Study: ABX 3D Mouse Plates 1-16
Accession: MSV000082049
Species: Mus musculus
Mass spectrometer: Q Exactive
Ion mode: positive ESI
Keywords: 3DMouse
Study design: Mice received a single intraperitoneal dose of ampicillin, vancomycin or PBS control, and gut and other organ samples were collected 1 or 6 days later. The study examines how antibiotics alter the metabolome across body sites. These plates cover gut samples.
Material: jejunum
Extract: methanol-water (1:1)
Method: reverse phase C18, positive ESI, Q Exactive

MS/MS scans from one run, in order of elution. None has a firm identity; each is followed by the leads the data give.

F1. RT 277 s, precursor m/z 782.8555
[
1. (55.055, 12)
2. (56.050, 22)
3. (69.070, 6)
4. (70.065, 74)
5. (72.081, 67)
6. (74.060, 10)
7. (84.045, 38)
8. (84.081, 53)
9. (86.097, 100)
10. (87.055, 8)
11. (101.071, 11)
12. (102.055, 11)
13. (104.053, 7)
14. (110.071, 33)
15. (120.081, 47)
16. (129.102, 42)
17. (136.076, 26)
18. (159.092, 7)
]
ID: Small ions: 159.092 C10H11N2+, 136.076 C8H10NO+, 129.102 C6H13N2O+, 120.081 C8H10N+, 110.071 C5H8N3+, 102.055 C4H8NO2+, 101.071 C4H9N2O+, 87.055 C3H7N2O+, 86.097 C5H12N+, 84.081 C5H10N+, 84.045 C4H6NO+, 74.060 C3H8NO+, 72.081 C4H10N+, 70.065 C4H8N+, 69.070 C5H9+, 56.050 C3H6N+, 55.055 C4H7+. Commonly read as 136.076 (tyrosine immonium), 120.081 (phenylalanine immonium), 110.071 (histidine immonium), though other structures fit. Formula: undetermined. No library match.

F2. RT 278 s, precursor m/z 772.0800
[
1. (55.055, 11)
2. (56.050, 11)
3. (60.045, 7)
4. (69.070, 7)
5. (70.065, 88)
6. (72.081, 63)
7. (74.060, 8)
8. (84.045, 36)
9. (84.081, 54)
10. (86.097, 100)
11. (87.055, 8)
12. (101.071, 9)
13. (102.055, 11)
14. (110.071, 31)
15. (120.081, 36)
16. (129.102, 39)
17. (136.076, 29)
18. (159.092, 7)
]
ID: Small ions: 159.092 C10H11N2+, 136.076 C8H10NO+, 129.102 C6H13N2O+, 120.081 C8H10N+, 110.071 C5H8N3+, 102.055 C4H8NO2+, 101.071 C4H9N2O+, 87.055 C3H7N2O+, 86.097 C5H12N+, 84.081 C5H10N+, 84.045 C4H6NO+, 74.060 C3H8NO+, 72.081 C4H10N+, 70.065 C4H8N+, 69.070 C5H9+, 60.045 C2H6NO+, 56.050 C3H6N+, 55.055 C4H7+. Commonly read as 136.076 (tyrosine immonium), 120.081 (phenylalanine immonium), 110.071 (histidine immonium), though other structures fit. Formula: undetermined. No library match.

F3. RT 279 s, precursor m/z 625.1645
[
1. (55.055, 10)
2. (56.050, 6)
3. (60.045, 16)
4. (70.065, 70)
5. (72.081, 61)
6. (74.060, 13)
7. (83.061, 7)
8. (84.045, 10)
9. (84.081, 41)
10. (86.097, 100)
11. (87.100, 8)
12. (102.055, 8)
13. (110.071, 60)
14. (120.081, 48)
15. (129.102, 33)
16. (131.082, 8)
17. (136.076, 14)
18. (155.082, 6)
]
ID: Small ions: 155.082 C7H11N2O2+, 136.076 C8H10NO+, 131.082 C5H11N2O2+, 129.102 C6H13N2O+, 120.081 C8H10N+, 110.071 C5H8N3+, 102.055 C4H8NO2+, 86.097 C5H12N+, 84.081 C5H10N+, 84.045 C4H6NO+, 83.061 C4H7N2+, 74.060 C3H8NO+, 72.081 C4H10N+, 70.065 C4H8N+, 60.045 C2H6NO+, 56.050 C3H6N+, 55.055 C4H7+. Commonly read as 120.081 (phenylalanine immonium), 110.071 (histidine immonium), 86.097 (leucine or isoleucine immonium), though other structures fit. Formula: undetermined. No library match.

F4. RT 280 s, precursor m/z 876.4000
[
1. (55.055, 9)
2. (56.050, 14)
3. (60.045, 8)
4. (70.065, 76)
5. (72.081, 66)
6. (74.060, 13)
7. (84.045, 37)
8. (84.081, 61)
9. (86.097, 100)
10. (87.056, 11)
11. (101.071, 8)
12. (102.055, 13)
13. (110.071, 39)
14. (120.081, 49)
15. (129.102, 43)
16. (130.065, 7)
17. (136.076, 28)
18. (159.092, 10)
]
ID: Small ions: 159.092 C10H11N2+, 136.076 C8H10NO+, 130.065 C9H8N+, 129.102 C6H13N2O+, 120.081 C8H10N+, 110.071 C5H8N3+, 102.055 C4H8NO2+, 101.071 C4H9N2O+, 87.056 C3H7N2O+, 86.097 C5H12N+, 84.081 C5H10N+, 84.045 C4H6NO+, 74.060 C3H8NO+, 72.081 C4H10N+, 70.065 C4H8N+, 60.045 C2H6NO+, 56.050 C3H6N+, 55.055 C4H7+. Commonly read as 136.076 (tyrosine immonium), 120.081 (phenylalanine immonium), 110.071 (histidine immonium), though other structures fit. Formula: undetermined. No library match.

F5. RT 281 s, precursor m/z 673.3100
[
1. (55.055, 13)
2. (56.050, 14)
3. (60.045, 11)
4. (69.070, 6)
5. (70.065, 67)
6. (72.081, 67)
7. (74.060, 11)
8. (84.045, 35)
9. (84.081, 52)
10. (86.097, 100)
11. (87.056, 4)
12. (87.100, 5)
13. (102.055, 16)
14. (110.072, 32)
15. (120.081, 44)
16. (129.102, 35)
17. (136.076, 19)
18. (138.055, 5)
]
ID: Small ions: 136.076 C8H10NO+, 129.102 C6H13N2O+, 120.081 C8H10N+, 110.072 C5H8N3+, 102.055 C4H8NO2+, 86.097 C5H12N+, 84.081 C5H10N+, 84.045 C4H6NO+, 74.060 C3H8NO+, 72.081 C4H10N+, 70.065 C4H8N+, 69.070 C5H9+, 60.045 C2H6NO+, 56.050 C3H6N+, 55.055 C4H7+. Commonly read as 136.076 (tyrosine immonium), 120.081 (phenylalanine immonium), 110.072 (histidine immonium), though other structures fit. Formula: undetermined. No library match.

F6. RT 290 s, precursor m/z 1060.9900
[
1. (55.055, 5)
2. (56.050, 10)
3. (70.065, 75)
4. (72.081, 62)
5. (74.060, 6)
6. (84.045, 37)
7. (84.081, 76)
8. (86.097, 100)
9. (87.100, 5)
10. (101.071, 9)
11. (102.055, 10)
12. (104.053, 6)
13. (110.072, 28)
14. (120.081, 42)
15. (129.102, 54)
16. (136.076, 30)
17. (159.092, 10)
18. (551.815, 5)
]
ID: Small ions: 159.092 C10H11N2+, 136.076 C8H10NO+, 129.102 C6H13N2O+, 120.081 C8H10N+, 110.072 C5H8N3+, 102.055 C4H8NO2+, 101.071 C4H9N2O+, 86.097 C5H12N+, 84.081 C5H10N+, 84.045 C4H6NO+, 74.060 C3H8NO+, 72.081 C4H10N+, 70.065 C4H8N+, 56.050 C3H6N+, 55.055 C4H7+. Commonly read as 136.076 (tyrosine immonium), 120.081 (phenylalanine immonium), 110.072 (histidine immonium), though other structures fit. Formula: undetermined. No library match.

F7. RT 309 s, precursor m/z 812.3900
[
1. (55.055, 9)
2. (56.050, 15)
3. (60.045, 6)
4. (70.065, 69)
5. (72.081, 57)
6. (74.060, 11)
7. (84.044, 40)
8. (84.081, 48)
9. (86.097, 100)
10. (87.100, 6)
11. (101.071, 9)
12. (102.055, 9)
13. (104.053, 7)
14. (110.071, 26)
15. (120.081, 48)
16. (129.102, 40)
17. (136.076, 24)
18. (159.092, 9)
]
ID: Small ions: 159.092 C10H11N2+, 136.076 C8H10NO+, 129.102 C6H13N2O+, 120.081 C8H10N+, 110.071 C5H8N3+, 102.055 C4H8NO2+, 101.071 C4H9N2O+, 86.097 C5H12N+, 84.081 C5H10N+, 84.044 C4H6NO+, 74.060 C3H8NO+, 72.081 C4H10N+, 70.065 C4H8N+, 60.045 C2H6NO+, 56.050 C3H6N+, 55.055 C4H7+. Commonly read as 136.076 (tyrosine immonium), 120.081 (phenylalanine immonium), 110.071 (histidine immonium), though other structures fit. Formula: undetermined. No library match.

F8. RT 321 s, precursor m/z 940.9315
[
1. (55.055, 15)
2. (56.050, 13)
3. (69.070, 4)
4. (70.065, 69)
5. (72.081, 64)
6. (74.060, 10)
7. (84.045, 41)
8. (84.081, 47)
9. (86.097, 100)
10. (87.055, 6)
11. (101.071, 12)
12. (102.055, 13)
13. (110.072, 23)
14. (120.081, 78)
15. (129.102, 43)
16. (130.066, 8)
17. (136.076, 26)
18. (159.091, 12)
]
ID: Small ions: 159.091 C10H11N2+, 136.076 C8H10NO+, 130.066 C9H8N+, 129.102 C6H13N2O+, 120.081 C8H10N+, 110.072 C5H8N3+, 102.055 C4H8NO2+, 101.071 C4H9N2O+, 87.055 C3H7N2O+, 86.097 C5H12N+, 84.081 C5H10N+, 84.045 C4H6NO+, 74.060 C3H8NO+, 72.081 C4H10N+, 70.065 C4H8N+, 56.050 C3H6N+, 55.055 C4H7+. Commonly read as 136.076 (tyrosine immonium), 120.081 (phenylalanine immonium), 110.072 (histidine immonium), though other structures fit. Formula: undetermined. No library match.

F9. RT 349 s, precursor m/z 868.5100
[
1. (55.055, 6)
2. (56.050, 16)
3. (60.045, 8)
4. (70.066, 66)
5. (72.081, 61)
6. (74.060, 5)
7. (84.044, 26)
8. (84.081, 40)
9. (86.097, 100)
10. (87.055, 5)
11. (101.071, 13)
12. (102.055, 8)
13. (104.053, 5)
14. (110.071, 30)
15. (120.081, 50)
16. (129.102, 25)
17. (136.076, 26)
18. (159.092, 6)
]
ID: Small ions: 159.092 C10H11N2+, 136.076 C8H10NO+, 120.081 C8H10N+, 110.071 C5H8N3+, 102.055 C4H8NO2+, 101.071 C4H9N2O+, 87.055 C3H7N2O+, 86.097 C5H12N+, 84.081 C5H10N+, 84.044 C4H6NO+, 74.060 C3H8NO+, 72.081 C4H10N+, 70.066 C4H8N+, 60.045 C2H6NO+, 56.050 C3H6N+, 55.055 C4H7+. Commonly read as 136.076 (tyrosine immonium), 120.081 (phenylalanine immonium), 110.071 (histidine immonium), though other structures fit. Formula: undetermined. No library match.

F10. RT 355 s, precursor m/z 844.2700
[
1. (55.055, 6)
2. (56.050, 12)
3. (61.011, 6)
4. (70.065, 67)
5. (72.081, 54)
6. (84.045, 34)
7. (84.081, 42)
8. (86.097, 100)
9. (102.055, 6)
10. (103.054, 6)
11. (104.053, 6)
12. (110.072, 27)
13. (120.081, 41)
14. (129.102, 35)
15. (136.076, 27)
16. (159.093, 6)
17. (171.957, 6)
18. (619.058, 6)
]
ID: Small ions: 136.076 C8H10NO+, 129.102 C6H13N2O+, 120.081 C8H10N+, 110.072 C5H8N3+, 103.054 C8H7+, 102.055 C4H8NO2+, 86.097 C5H12N+, 84.081 C5H10N+, 84.045 C4H6NO+, 72.081 C4H10N+, 70.065 C4H8N+, 56.050 C3H6N+, 55.055 C4H7+. Commonly read as 136.076 (tyrosine immonium), 120.081 (phenylalanine immonium), 110.072 (histidine immonium), though other structures fit. Formula: undetermined. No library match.

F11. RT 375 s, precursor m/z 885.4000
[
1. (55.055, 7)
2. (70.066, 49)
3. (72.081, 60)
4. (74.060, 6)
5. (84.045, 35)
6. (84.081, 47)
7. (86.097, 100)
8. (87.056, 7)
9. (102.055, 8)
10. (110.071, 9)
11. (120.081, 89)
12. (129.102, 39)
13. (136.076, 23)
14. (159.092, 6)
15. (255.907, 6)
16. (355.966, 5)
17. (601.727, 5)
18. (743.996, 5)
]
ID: Small ions: 159.092 C10H11N2+, 136.076 C8H10NO+, 129.102 C6H13N2O+, 120.081 C8H10N+, 110.071 C5H8N3+, 102.055 C4H8NO2+, 87.056 C3H7N2O+, 86.097 C5H12N+, 84.081 C5H10N+, 84.045 C4H6NO+, 74.060 C3H8NO+, 72.081 C4H10N+, 70.066 C4H8N+, 55.055 C4H7+. Commonly read as 136.076 (tyrosine immonium), 120.081 (phenylalanine immonium), 86.097 (leucine or isoleucine immonium), though other structures fit. Formula: undetermined. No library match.
